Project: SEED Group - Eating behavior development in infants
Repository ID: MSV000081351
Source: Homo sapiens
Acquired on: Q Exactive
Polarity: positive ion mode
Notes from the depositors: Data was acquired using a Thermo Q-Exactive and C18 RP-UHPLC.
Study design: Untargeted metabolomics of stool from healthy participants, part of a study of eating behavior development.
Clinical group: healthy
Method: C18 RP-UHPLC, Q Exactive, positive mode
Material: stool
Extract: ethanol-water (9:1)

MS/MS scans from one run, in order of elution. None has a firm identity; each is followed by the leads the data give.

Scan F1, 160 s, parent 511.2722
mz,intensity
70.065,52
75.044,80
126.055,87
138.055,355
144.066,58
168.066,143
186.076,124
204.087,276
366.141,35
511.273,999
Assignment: Small ions: 168.066 C8H10NO3+, 144.066 C6H10NO3+, 138.055 C7H8NO2+, 126.055 C6H8NO2+, 75.044 C3H7O2+, 70.065 C4H8N+.

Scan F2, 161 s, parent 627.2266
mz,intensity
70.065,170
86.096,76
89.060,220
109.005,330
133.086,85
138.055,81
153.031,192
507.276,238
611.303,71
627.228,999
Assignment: Small ions: 138.055 C7H8NO2+, 89.060 C4H9O2+, 86.096 C5H12N+, 70.065 C4H8N+.

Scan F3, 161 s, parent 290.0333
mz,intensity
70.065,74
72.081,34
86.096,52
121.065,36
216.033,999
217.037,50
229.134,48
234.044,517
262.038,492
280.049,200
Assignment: Likely calcium adduct ion: CaC12H12NO5+.

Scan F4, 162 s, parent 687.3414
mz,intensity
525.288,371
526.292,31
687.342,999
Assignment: Likely formula C28H56O17 ([M+Na]+, ion C28H56NaO17+).
Chance of each structure for C28H56O17 [M+Na]+: 0.18 OCCOCCOCCOCCOCCOCCOCCOCCOCCOCCOCCOC1OC(CO)C(O)C(O)C1O (in silico); 0.82 other
Annotated peaks: 525.288 C22H46NaO12+; 687.342 precursor

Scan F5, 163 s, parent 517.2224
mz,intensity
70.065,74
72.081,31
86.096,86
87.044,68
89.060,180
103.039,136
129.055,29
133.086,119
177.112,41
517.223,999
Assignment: Ranked ion formulas (unconfirmed): C19H37N2O14+ (score 0.30, explains 100%). Small ions: 129.055 C6H9O3+, 103.039 C4H7O3+, 89.060 C4H9O2+, 87.044 C4H7O2+, 86.096 C5H12N+, 72.081 C4H10N+, 70.065 C4H8N+.

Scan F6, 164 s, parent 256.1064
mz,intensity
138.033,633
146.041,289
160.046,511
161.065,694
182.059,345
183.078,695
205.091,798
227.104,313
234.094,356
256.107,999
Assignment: No confident match or formula.

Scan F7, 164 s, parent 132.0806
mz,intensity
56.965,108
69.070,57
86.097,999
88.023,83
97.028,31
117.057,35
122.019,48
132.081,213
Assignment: Composition C9H10N+; not identified further. Much of the strong signal is not assigned to this ion.

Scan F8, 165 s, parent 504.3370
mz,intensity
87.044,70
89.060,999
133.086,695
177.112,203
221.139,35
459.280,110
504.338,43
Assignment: [M+NH4]+ of C22H46O11; best candidate, uncertain: CCOCCOCCOCCOCCOCCOCCOCCOCCOCCOCCO.
Chance of each structure for C22H46O11 [M+NH4]+: 0.64 CCOCCOCCOCCOCCOCCOCCOCCOCCOCCOCCO; 0.03 OCCOCCOCCOCCOCCCCOCCOCCOCCOCCOCCO; 0.33 other
Annotated peaks: 87.044 C4H7O2+; 89.060 C4H9O2+; 177.112 C8H17O4+; 459.280 C20H43O11+ (C2H7N lost); 504.338 precursor

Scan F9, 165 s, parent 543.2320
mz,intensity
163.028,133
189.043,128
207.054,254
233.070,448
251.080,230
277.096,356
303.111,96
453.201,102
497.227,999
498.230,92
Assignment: Best ion formula, uncertain: C26H36N2NaO9+. This ion alone may not settle the call.
Annotated peaks: 251.080 C13H12N2NaO2+; 277.096 C15H14N2NaO2+; 303.111 C17H16N2NaO2+; 497.227 C25H34N2NaO7+ (CH2O2 lost)

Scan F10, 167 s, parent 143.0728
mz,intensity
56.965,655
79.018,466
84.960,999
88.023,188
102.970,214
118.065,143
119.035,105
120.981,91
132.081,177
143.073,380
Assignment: Unassigned.

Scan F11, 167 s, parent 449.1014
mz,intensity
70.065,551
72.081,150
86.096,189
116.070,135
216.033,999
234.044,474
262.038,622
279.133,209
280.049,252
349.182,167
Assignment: Ranked ion formulas (unconfirmed): C20H21N2O8S+ (score 0.61, explains 90%). Top candidate: [M+H]+ of C20H20N2O8S. Assuming C20H21N2O8S+: peaks explained: 280.049 C9H14NO7S+, 262.038 C9H12NO6S+, 234.044 C8H12NO5S+, 216.033 C8H10NO4S+, 116.070 C5H10NO2+, 86.096 C5H12N+, 72.081 C4H10N+, 70.065 C4H8N+.

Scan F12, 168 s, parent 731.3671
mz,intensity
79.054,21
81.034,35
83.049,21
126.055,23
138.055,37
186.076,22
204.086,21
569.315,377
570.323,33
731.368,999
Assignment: Likely formula C30H60O18 ([M+Na]+, ion C30H60NaO18+). This scan alone may not settle the call.
Chance of each structure for C30H60O18 [M+Na]+: 0.10 OCCOCCOCCOCCOCCOCCOCCOCCOCCOCCOCCOCCOC1OC(CO)C(O)C(O)C1O (in silico); 0.90 other
Annotated peaks: 79.054 C6H7+; 81.034 C5H5O+; 83.049 C5H7O+; 569.315 C24H50NaO13+; 731.368 precursor

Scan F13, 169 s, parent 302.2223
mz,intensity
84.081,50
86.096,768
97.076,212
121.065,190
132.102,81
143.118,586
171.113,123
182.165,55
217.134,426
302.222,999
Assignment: Ranked ion formulas (unconfirmed): C18H28N3O+ (score 0.47, explains 77%). Small ions: 143.118 C7H15N2O+, 121.065 C8H9O+, 97.076 C5H9N2+, 86.096 C5H12N+, 84.081 C5H10N+.

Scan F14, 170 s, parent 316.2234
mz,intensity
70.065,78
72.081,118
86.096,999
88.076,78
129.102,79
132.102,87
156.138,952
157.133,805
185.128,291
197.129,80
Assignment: [M+H]+ of C15H29N3O4; a weak lead is Ala-Leu-Ile, CCC(C)C(NC(=O)C(CC(C)C)NC(=O)C(C)N)C(=O)O or something close to it.
Annotated peaks: 70.065 C4H8N+; 72.081 C4H10N+; 86.096 C5H12N+; 88.076 C4H10NO+; 129.102 C6H13N2O+; 132.102 C6H14NO2+; 156.138 C9H18NO+; 157.133 C8H17N2O+; 185.128 C9H17N2O2+; 197.129 C10H17N2O2+

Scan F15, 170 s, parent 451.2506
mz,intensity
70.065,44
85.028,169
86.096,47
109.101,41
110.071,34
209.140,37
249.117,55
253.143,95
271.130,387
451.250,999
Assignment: Ranked ion formulas (unconfirmed): C17H35N6O8+ (score 0.16, explains 95%). Small ions: 110.071 C5H8N3+, 109.101 C8H13+, 86.096 C5H12N+, 85.028 C4H5O2+, 70.065 C4H8N+.

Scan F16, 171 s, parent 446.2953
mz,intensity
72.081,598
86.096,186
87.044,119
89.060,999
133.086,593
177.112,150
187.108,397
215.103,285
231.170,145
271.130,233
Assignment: Best ion formula, uncertain: C19H44NO10+.
Annotated peaks: 87.044 C4H7O2+; 89.060 C4H9O2+; 177.112 C8H17O4+

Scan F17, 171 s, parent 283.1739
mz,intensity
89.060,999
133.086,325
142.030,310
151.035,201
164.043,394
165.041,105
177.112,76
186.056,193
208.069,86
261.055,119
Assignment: Likely Hexaethylene glycol, OCCOCCOCCOCCOCCOCCO (C12H26O7, [M+H]+). This scan alone may not settle the call.
Chance of each structure for C12H26O7 [M+H]+: 0.72 Hexaethylene glycol, OCCOCCOCCOCCOCCOCCO; 0.28 other
Annotated peaks: 89.060 C4H9O2+; 177.112 C8H17O4+

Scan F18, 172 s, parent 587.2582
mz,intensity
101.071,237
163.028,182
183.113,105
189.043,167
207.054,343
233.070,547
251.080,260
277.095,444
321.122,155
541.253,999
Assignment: Mass differences fit CH2O2 to 541.253. Small ions: 101.071 C4H9N2O+.

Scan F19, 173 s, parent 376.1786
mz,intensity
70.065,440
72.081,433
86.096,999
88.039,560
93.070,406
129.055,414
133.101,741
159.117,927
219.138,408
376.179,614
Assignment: Best ion formula, uncertain: C17H30NO6S+.
Annotated peaks: 70.065 C4H8N+; 72.081 C4H10N+; 86.096 C5H12N+; 88.039 C3H6NO2+; 93.070 C7H9+; 129.055 C6H9O3+; 159.117 C12H15+; 219.138 C14H19O2+; 376.179 precursor

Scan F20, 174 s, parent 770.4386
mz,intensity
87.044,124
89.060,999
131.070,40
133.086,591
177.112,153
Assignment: Small ions: 89.060 C4H9O2+, 87.044 C4H7O2+.

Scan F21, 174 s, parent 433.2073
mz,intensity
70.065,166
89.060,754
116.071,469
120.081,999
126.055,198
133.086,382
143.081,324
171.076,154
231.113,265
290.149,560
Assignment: Best ion formula, uncertain: C21H29N4O6+.
Annotated peaks: 70.065 C4H8N+; 116.071 C5H10NO2+; 120.081 C8H10N+; 126.055 C6H8NO2+; 143.081 C6H11N2O2+; 171.076 C7H11N2O3+; 231.113 C13H15N2O2+; 290.149 C15H20N3O3+

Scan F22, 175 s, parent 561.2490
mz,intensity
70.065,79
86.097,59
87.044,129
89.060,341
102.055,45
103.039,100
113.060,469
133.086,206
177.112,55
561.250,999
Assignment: Ranked ion formulas (unconfirmed): C21H41N2O15+ (score 0.76, explains 100%). Assuming C21H41N2O15+: peaks explained: 177.112 C8H17O4+, 113.060 C6H9O2+, 103.039 C4H7O3+, 102.055 C4H8NO2+, 89.060 C4H9O2+, 87.044 C4H7O2+, 86.097 C5H12N+, 70.065 C4H8N+.

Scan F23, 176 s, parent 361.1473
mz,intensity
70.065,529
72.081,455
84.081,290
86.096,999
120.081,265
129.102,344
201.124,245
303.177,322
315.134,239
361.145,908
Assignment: Small ions: 129.102 C6H13N2O+, 120.081 C8H10N+, 86.096 C5H12N+, 84.081 C5H10N+, 72.081 C4H10N+, 70.065 C4H8N+.

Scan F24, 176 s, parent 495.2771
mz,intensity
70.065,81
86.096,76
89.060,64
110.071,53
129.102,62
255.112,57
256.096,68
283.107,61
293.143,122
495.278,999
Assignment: Best ion formula, uncertain: C22H40N4NaO7+. This ion alone may not settle the call.
Annotated peaks: 70.065 C4H8N+; 86.096 C5H12N+; 89.060 C4H9O2+; 110.071 C5H8N3+; 129.102 C6H13N2O+; 255.112 C15H15N2O2+; 293.143 C8H22N4NaO6+; 495.278 precursor

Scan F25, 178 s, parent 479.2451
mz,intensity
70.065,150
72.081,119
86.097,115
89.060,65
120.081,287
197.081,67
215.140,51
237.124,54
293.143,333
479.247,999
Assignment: Small ions: 120.081 C8H10N+, 89.060 C4H9O2+, 86.097 C5H12N+, 72.081 C4H10N+, 70.065 C4H8N+.

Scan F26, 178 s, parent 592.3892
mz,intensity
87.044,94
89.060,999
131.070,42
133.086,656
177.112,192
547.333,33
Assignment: Likely formula C26H54O13 ([M+NH4]+, ion C26H58NO13+).
Chance of each structure for C26H54O13 [M+NH4]+: 0.43 CCOCCOCCOCCOCCOCCOCCOCCOCCOCCOCCOCCOCCO; 0.05 OCCOCCOCCOCCOCCOCCCCOCCOCCOCCOCCOCCOCCO; 0.52 other
Annotated peaks: 87.044 C4H7O2+; 89.060 C4H9O2+; 131.070 C6H11O3+; 177.112 C8H17O4+

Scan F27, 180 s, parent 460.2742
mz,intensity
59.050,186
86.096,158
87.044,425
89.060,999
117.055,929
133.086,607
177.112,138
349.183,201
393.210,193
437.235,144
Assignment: [M+NH4]+ of C19H38O11; a weak lead is COC(=O)COCCOCCOCCOCCOCCOCCOCCOCCO or something close to it.
Chance of each structure for C19H38O11 [M+NH4]+: 0.38 COC(=O)COCCOCCOCCOCCOCCOCCOCCOCCO; 0.17 O=C(O)CCOCCOCCOCCOCCOCCOCCOCCOCCO; 0.45 other
Annotated peaks: 59.050 C3H7O+; 87.044 C4H7O2+; 89.060 C4H9O2+; 117.055 C5H9O3+; 177.112 C8H17O4+

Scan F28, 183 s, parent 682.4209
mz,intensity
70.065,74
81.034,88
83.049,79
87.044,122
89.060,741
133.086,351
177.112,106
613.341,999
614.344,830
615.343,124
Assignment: Best ion formula, uncertain: C29H64NO16+. This scan alone may not settle the call. Much of the strong signal is not assigned to this ion.

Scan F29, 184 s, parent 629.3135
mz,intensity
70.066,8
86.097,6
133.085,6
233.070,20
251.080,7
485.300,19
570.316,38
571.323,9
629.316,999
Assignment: Small ions: 86.097 C5H12N+, 70.066 C4H8N+.

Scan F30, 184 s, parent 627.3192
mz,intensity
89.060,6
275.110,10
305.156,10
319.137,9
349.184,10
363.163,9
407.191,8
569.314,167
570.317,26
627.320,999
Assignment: Best ion formula, uncertain: C26H52NaO15+. This scan alone may not settle the call.
Annotated peaks: 275.110 C10H20NaO7+; 305.156 C12H26NaO7+; 319.137 C12H24NaO8+; 363.163 C14H28NaO9+; 627.320 precursor

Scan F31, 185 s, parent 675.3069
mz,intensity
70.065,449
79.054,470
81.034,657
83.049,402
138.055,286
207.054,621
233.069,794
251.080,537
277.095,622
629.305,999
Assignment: Small ions: 138.055 C7H8NO2+, 83.049 C5H7O+, 81.034 C5H5O+, 79.054 C6H7+, 70.065 C4H8N+.

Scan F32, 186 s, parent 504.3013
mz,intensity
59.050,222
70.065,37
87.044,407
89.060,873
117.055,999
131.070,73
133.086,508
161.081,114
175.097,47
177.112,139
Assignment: Likely COC(=O)COCCOCCOCCOCCOCCOCCOCCOCCOCCO (C21H42O12, [M+NH4]+). Class: Carboxylic acids and derivatives.
Chance of each structure for C21H42O12 [M+NH4]+: 0.77 COC(=O)COCCOCCOCCOCCOCCOCCOCCOCCOCCO; 0.23 other
Annotated peaks: 59.050 C3H7O+; 87.044 C4H7O2+; 89.060 C4H9O2+; 117.055 C5H9O3+; 131.070 C6H11O3+; 161.081 C7H13O4+; 175.097 C8H15O4+; 177.112 C8H17O4+

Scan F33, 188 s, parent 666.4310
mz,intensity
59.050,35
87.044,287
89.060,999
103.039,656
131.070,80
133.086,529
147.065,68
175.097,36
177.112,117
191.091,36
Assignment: Ranked ion formulas (unconfirmed): C35H60N3O9+ (score 0.44, explains 98%); C33H65NO10P+ (score 0.14, explains 98%). Small ions: 131.070 C6H11O3+, 103.039 C4H7O3+, 89.060 C4H9O2+, 87.044 C4H7O2+.

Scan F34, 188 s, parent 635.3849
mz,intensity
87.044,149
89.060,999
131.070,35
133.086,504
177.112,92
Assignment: Likely HO-PEG14-OH, OCCOCCOCCOCCOCCOCCOCCOCCOCCOCCOCCOCCOCCOCCO (C28H58O15, [M+H]+). Class: Organooxygen compounds.
Chance of each structure for C28H58O15 [M+H]+: 0.83 HO-PEG14-OH, OCCOCCOCCOCCOCCOCCOCCOCCOCCOCCOCCOCCOCCOCCO; 0.17 other
Annotated peaks: 87.044 C4H7O2+; 89.060 C4H9O2+; 177.112 C8H17O4+
